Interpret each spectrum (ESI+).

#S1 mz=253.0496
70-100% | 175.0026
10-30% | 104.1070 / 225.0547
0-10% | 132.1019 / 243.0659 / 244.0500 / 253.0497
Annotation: Unknown. RT 3144 s.

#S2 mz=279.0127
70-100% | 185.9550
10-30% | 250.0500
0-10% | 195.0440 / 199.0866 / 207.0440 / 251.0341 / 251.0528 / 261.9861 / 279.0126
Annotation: Unknown. RT 3098 s.

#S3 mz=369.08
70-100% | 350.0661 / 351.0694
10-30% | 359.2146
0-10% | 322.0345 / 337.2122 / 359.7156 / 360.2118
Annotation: No confident match or formula. RT 3089 s.

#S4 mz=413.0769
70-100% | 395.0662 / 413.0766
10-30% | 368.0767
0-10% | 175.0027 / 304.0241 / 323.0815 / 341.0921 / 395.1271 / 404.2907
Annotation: Not annotated. RT 3209 s.

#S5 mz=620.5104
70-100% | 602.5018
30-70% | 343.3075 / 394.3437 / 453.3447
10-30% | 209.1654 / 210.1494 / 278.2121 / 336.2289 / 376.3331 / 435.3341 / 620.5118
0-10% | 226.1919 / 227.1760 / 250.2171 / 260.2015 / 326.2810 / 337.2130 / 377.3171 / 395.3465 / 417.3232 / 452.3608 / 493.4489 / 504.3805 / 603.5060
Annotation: No confident match or formula. RT 3172 s.

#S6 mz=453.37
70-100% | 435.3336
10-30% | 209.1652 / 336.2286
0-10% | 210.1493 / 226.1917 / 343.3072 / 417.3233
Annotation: No annotation. RT 3077 s.

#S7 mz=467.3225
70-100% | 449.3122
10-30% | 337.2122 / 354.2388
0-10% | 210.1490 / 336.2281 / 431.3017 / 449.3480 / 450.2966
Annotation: No annotation. RT 3159 s.

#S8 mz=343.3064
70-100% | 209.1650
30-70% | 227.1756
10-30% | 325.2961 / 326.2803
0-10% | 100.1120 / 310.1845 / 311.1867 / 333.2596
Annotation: Unassigned. RT 3130 s.

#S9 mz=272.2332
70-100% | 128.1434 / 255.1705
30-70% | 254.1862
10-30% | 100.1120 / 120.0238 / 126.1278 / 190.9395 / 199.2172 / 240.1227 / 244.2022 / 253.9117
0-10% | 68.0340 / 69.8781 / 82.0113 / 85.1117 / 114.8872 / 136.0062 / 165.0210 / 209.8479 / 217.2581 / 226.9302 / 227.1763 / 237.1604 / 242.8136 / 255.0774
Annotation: Unassigned. RT 3107 s.

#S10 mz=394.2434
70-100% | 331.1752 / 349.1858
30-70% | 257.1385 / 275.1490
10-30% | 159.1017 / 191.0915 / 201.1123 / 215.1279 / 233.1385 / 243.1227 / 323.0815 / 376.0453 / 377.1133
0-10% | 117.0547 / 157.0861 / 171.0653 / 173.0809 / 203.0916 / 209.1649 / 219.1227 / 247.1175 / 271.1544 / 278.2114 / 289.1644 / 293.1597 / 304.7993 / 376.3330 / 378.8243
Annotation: No confident match or formula. RT 3108 s.

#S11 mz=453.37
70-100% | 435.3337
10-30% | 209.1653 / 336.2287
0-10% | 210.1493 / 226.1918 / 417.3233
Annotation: No confident match or formula. RT 3144 s.

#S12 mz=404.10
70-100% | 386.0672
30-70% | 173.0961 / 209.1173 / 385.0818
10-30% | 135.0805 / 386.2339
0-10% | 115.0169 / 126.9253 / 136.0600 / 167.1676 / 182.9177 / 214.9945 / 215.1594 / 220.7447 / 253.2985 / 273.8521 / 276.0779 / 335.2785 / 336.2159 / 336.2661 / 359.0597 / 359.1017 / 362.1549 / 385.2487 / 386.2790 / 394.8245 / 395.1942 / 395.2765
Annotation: Unknown. RT 3181 s.

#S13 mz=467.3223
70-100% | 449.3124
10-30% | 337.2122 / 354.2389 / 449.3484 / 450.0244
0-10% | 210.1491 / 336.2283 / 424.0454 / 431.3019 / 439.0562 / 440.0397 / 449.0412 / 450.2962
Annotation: No confident match or formula. RT 3080 s.

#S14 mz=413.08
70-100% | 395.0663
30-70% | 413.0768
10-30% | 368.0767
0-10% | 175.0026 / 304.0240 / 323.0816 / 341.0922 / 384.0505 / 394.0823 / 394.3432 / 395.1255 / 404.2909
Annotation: Unassigned. RT 3143 s.

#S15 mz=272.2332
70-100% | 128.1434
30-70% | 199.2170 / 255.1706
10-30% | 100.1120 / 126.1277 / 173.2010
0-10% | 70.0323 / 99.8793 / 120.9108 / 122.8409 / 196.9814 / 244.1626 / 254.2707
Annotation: Unknown. RT 3171 s.

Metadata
Source given for the study: environmental samples
Instrument: LTQ Orbitrap Velos Pro
Preparation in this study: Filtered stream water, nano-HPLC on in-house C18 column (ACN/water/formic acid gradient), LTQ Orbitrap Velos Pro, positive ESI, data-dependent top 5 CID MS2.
Run details: time: day 0; setting: East Elk stream; treatment: DBNPA biocide; material: stream water; microcosm type: biotic; health: hydraulic fracturing unimpacted
Project: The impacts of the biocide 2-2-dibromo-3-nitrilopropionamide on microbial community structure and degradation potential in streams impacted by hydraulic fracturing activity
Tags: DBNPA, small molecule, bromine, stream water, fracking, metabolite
